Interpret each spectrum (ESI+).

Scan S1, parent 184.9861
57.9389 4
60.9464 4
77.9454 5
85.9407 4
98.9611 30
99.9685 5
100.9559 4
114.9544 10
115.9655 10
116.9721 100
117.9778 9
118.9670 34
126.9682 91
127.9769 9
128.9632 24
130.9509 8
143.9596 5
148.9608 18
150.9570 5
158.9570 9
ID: Likely inorganic or metal-containing ion. (p = 0.80). Elutes at 689 s.

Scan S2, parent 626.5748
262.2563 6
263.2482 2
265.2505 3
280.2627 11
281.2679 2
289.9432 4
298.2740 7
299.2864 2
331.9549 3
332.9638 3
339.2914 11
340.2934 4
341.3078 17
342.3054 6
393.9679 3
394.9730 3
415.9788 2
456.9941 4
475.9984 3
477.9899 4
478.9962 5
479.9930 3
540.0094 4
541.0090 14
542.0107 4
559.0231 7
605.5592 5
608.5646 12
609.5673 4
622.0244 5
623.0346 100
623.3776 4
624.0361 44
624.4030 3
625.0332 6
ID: The ion is C38H76NO5+. Much of the strong signal is not assigned to this ion. Elutes at 690 s.

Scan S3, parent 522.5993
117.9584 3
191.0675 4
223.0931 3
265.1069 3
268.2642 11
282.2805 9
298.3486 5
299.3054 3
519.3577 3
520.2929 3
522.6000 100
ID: Tentative composition C36H76N+. A better scan would help confirm this. Elutes at 693 s.

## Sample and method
Source given for the study: food metagenome
Acquired on: maXis
Method: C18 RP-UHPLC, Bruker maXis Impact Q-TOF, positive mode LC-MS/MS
Extract: ethanol
Material: food and beverage
Project: Global Foodomics dataset 3500
Repository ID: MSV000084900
